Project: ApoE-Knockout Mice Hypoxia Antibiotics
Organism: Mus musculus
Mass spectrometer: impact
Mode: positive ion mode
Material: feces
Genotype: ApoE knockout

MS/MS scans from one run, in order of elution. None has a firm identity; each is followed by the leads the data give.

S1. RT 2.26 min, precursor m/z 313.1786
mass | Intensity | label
211.1112 | 1000 | C15H15O+
267.1742 | 763 | C19H23O+ loss of CH2O2
169.0999 | 572 | C13H13+
145.1015 | 416 | C11H13+
195.1155 | 416 | 
181.0996 | 404 | 
173.0982 | 390 | 
209.1314 | 367 | C16H17+
183.1174 | 339 | C14H15+
238.1702 | 317 | C18H22+•
ID: Likely formula C20H24O3 ([M+H]+, ion C20H25O3+). Estimated probability 0.84.
Ranked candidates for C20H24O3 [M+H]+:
  CCc1c(C)ccc2c1C(=O)CC1C3(C)CCCC21COC3=O, p=0.26
  C=C(C)c1ccc2c(c1)C(=O)CC1C(C)(C(=O)O)CCCC21C (in silico), p=0.08
  CCc1c(C)ccc2c1C(=O)CC1C3(C)CCCC21OCC3=O, p=0.04
  something else, p=0.62

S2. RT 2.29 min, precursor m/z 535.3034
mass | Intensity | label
410.2879 | 1000 | C23H40NO5+
535.3011 | 981 | C25H47N2O8S+ (precursor)
126.0209 | 518 | 
160.0420 | 445 | C6H10NO2S+
249.1835 | 365 | C16H25O2+
411.2920 | 351 | 
147.1147 | 328 | 
144.1014 | 281 | C7H14NO2+
412.2969 | 248 | 
333.2021 | 240 | C15H29N2O6+
ID: Likely formula C25H46N2O8S ([M+H]+, ion C25H47N2O8S+). Estimated probability 0.77.
Ranked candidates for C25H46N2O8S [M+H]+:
  C[N+](C)(C)CC(CC(=O)[O-])OC(=O)CCCCCCCC=CCCCCCC(=O)NCCS(=O)(=O)O (in silico), p=0.21
  something else, p=0.79

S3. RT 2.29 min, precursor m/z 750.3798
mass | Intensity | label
320.1227 | 1000 | C15H18N3O5+
301.1521 | 668 | 
159.0925 | 566 | 
263.1009 | 515 | C11H13N5O3+•
318.1777 | 459 | 
405.2119 | 380 | 
120.0823 | 365 | 
187.0865 | 299 | C11H11N2O+
619.2864 | 299 | 
300.1672 | 245 | 
ID: Likely formula C38H51N7O9 ([M+H]+, ion C38H52N7O9+). Likely class: Polypeptides. Estimated probability 0.83.

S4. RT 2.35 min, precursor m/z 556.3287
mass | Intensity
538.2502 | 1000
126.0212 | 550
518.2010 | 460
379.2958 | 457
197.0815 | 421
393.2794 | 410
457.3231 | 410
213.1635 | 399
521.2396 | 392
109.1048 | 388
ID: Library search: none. No confident formula.

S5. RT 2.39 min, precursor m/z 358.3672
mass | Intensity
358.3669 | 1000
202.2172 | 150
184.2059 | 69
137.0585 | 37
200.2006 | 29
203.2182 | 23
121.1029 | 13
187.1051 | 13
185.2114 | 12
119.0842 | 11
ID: Composition C22H48NO2+; not identified further.

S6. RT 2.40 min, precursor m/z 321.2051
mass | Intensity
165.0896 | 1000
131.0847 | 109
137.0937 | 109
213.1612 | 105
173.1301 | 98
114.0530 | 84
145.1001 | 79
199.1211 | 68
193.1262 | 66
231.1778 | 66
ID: Ion formula probably C19H29O4+.

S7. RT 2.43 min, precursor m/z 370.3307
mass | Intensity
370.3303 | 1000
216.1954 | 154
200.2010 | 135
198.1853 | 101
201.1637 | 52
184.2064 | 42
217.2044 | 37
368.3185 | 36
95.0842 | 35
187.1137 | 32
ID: Ion formula probably C22H44NO3+.

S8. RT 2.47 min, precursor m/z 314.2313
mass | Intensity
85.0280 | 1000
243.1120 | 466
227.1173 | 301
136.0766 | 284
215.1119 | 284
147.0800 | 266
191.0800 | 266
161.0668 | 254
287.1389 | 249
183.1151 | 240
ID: Composition C17H32NO4+; not identified further. A better scan would help confirm this. Much of the strong signal is not assigned to this ion.

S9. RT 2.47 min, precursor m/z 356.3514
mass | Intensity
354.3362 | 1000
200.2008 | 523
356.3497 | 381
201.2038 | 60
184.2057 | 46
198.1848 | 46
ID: Composition C22H46NO2+; not identified further.

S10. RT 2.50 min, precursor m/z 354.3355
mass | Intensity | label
354.3359 | 1000 | C22H44NO2+ (precursor)
200.2001 | 430 | C12H26NO+
201.2047 | 76 | 
95.0819 | 42 | 
187.1101 | 39 | 
132.0818 | 33 | 
198.1856 | 33 | C12H24NO+
109.0961 | 31 | 
165.0929 | 31 | 
143.0859 | 30 | 
ID: Ion formula probably C22H44NO2+. Estimated probability 0.88.

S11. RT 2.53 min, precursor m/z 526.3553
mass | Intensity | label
413.3028 | 1000 | C27H41O3+
395.2921 | 365 | C27H39O2+
411.2919 | 333 | C24H43O3S+
147.1154 | 219 | 
526.3523 | 197 | C29H52NO5S+ (precursor)
414.3084 | 191 | 
269.1887 | 178 | C19H25O+
160.0426 | 168 | C6H10NO2S+
393.2787 | 168 | C27H37O2+
490.3402 | 165 | 
ID: Ion formula probably C29H52NO5S+. Likely class: Steroids and steroid derivatives. Estimated probability 0.56.
Ranked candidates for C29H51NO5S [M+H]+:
  CCC1C(O)C2C3CCC(C(C)CCC(=O)NS(=O)(=O)C(C)C)C3(C)CCC2C2(C)CCC(O)CC12, p=0.21
  something else, p=0.79

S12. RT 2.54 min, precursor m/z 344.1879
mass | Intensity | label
239.1460 | 1000 | C14H23OS+
222.1843 | 381 | C14H24NO+
139.0213 | 137 | C7H7OS+
240.1496 | 123 | 
240.1961 | 93 | C14H26NO2+
223.1718 | 67 | 
284.1673 | 57 | C15H26NO2S+ loss of C2H4O2
258.1541 | 49 | 
280.1693 | 47 | 
241.1456 | 46 | 
ID: Ion formula probably C17H30NO4S+. Estimated probability 0.57.

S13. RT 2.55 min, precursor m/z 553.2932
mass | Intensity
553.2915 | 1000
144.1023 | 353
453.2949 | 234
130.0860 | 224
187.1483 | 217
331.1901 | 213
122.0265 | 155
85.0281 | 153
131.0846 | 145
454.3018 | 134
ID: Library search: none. No confident formula. Fragments with one fitting formula: 144.1023 C7H14NO2+, 131.0846 C10H11+, 130.0860 C6H12NO2+, 85.0281 C4H5O2+.

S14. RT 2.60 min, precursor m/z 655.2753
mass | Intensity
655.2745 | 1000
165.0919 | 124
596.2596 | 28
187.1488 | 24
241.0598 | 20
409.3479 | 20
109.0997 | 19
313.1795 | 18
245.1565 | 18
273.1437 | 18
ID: Ion formula probably C36H39N4O8+.

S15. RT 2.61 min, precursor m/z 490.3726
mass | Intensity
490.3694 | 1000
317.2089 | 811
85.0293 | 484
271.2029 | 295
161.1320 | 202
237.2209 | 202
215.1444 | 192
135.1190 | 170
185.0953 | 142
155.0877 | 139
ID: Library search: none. No confident formula. Fragments with one fitting formula: 161.1320 C12H17+.
